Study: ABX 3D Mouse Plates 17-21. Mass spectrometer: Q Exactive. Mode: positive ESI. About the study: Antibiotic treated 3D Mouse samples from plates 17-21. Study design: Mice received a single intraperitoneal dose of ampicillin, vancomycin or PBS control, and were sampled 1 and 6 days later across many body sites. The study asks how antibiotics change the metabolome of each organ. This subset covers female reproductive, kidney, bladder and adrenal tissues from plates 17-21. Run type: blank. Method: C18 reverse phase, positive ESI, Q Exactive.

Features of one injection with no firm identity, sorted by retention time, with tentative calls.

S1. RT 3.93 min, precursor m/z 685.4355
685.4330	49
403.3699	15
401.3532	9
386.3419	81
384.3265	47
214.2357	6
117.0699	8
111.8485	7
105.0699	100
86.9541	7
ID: Ion formula C42H63NaO4P+; adduct and structure open. Another ion of the same compound would help confirm this.

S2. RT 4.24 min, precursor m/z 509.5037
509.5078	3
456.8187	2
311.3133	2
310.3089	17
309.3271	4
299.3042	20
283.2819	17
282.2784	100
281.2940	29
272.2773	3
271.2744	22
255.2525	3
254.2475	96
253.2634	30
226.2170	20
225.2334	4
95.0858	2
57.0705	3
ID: [M+H]+ of C32H64N2O2; probably N-[2-(tetradecanoylamino)ethyl]hexadecanamide, CCCCCCCCCCCCCCCC(=O)NCCNC(=O)CCCCCCCCCCCCC or a near isomer. (p = 0.78).
Candidates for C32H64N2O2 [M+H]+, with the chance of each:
- 0.78 N-[2-(tetradecanoylamino)ethyl]hexadecanamide, CCCCCCCCCCCCCCCC(=O)NCCNC(=O)CCCCCCCCCCCCC
- 0.22 something else
Peak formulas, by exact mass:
- 509.5078 C32H65N2O2+ (precursor)
- 309.3271 C20H41N2+
- 282.2784 C18H36NO+
- 281.2940 C18H37N2+
- 271.2744 C16H35N2O+
- 254.2475 C16H32NO+
- 253.2634 C16H33N2+
- 226.2170 C14H28NO+
- 225.2334 C14H29N2+

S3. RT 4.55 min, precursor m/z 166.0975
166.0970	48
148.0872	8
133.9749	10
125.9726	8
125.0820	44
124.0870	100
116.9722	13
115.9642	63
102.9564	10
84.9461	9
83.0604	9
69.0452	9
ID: Tentative composition C8H12N3O+. The call may need more than this one scan.

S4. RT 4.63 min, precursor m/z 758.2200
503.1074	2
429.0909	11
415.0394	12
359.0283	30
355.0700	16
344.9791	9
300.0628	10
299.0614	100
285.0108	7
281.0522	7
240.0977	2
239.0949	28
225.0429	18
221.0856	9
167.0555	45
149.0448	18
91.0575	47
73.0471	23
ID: Likely siloxane background ion. (p = 0.95)

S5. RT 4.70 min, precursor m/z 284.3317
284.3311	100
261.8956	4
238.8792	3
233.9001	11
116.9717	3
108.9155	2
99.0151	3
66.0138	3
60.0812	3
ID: Tentative composition C19H42N+.

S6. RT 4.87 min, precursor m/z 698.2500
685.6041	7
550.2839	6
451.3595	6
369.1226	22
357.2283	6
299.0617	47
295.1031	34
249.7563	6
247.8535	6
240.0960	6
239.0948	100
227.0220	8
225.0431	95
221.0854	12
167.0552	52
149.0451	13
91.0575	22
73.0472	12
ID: Likely siloxane background ion. (p = 0.95)

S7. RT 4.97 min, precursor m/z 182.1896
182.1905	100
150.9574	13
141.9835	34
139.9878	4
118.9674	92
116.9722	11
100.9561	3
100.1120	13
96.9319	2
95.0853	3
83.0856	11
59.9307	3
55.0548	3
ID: Ion formula C12H24N+; adduct and structure open. Much of the strong signal is not assigned to this ion.

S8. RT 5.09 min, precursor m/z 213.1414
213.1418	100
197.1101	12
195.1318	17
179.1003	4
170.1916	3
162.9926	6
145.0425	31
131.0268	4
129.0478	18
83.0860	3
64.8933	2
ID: Precursor loses H2O to 195.1318.

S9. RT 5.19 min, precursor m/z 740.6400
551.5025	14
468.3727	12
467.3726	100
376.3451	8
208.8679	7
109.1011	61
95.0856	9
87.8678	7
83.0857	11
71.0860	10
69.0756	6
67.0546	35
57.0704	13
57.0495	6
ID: Tentative composition C44H86NO7+.
Peak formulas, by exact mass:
- 551.5025 C35H67O4+
- 467.3726 C28H51O5+
- 109.1011 C8H13+
- 95.0856 C7H11+
- 83.0857 C6H11+
- 71.0860 C5H11+
- 67.0546 C5H7+
- 57.0704 C4H9+

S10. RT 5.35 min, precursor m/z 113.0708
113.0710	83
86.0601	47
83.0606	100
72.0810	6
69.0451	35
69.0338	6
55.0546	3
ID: C5H9N2O+; most likely C5H8N2O as [M+H]+. No structure assigned. (p = 0.77).
Peak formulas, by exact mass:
- 113.0710 C5H9N2O+ (precursor)
- 86.0601 C4H8NO+ loss of HCN
- 83.0606 C4H7N2+ loss of CH2O
- 69.0451 C3H5N2+ loss of C2H4O
- 69.0338 C4H5O+ loss of CH4N2

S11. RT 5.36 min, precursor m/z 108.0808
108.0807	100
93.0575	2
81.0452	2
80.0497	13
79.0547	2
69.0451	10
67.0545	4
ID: C7H10N+; most likely C7H9N as [M+H]+. No structure assigned. (p = 0.74).
Candidates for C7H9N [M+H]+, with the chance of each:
- 0.08 3-ethylpyridine, CCc1cccnc1
- 0.08 2-ethylpyridine, CCc1ccccn1
- 0.06 4-ethylpyridine, CCc1ccncc1
- 0.78 something else
Peak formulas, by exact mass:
- 108.0807 C7H10N+ (precursor)
- 93.0575 C6H7N+•
- 80.0497 C5H6N+ loss of C2H4
- 79.0547 C6H7+ loss of CH3N
- 67.0545 C5H7+ loss of C2H3N

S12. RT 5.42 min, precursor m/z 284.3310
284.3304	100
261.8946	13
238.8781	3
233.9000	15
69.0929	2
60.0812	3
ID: Ion formula C19H42N+; adduct and structure open.

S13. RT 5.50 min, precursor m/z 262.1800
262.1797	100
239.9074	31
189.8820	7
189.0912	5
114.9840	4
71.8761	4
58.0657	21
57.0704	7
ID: Unassigned.

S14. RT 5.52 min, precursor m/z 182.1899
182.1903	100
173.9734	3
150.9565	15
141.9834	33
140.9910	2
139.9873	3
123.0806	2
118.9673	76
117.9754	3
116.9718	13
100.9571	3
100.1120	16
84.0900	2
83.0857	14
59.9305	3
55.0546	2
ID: Ion formula C12H24N+; adduct and structure open. Much of the strong signal is not assigned to this ion.

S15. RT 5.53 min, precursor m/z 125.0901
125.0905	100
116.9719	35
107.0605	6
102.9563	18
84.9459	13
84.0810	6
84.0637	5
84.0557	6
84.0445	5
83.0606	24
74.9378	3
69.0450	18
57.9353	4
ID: No annotation.

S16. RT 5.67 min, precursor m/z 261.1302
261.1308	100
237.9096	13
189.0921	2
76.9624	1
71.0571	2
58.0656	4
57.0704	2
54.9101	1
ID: No annotation.

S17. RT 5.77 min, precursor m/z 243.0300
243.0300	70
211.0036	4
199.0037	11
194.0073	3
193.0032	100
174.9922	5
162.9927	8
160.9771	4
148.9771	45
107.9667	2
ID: Likely metal adduct ion. (p = 0.58)

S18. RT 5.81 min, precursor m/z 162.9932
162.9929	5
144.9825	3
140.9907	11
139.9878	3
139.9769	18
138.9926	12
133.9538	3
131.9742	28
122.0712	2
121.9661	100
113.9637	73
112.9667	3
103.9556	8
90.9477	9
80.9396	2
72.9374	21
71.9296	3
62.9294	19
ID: Likely inorganic or metal-containing ion. (p = 0.80)

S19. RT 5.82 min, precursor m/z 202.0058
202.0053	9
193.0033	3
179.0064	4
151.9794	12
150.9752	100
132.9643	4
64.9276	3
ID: Likely inorganic or metal-containing ion. (p = 0.65)

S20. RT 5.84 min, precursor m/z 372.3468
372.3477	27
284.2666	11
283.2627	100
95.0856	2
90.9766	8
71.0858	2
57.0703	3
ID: [M]+ of C22H46NO3; probably 2-hexadecanoyloxyethyl-(2-hydroxyethyl)-dimethylazanium, CCCCCCCCCCCCCCCC(=O)OCC[N+](C)(C)CCO or a near isomer. (p = 0.79).
Candidates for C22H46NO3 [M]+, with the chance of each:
- 0.79 2-hexadecanoyloxyethyl-(2-hydroxyethyl)-dimethylazanium, CCCCCCCCCCCCCCCC(=O)OCC[N+](C)(C)CCO
- 0.21 something else
Peak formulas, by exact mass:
- 372.3477 C22H46NO3+ (precursor)
- 283.2627 C18H35O2+ loss of C4H11NO

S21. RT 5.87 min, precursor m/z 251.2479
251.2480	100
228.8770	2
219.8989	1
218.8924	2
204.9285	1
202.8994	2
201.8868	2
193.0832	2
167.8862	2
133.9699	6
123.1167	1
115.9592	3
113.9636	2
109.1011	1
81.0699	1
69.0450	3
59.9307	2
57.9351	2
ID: Not annotated.

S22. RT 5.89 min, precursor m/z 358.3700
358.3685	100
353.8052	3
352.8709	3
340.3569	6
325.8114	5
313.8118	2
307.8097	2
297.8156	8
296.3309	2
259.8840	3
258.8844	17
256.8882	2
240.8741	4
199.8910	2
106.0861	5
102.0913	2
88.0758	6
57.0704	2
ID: No annotation.

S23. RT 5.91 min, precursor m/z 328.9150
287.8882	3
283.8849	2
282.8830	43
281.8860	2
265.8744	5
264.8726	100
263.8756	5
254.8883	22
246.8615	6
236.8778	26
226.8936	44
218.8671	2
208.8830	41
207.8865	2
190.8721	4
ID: Likely inorganic or metal-containing ion. (p = 0.80)

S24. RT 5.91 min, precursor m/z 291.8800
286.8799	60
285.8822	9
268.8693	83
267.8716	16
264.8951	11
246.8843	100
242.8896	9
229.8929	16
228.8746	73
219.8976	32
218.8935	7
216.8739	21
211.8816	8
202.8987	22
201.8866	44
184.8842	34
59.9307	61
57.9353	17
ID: Likely inorganic or metal-containing ion. (p = 0.80)

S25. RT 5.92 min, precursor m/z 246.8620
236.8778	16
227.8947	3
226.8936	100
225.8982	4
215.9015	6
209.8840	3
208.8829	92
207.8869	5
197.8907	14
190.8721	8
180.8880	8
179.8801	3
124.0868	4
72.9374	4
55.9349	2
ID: Likely inorganic or metal-containing ion. (p = 0.80)
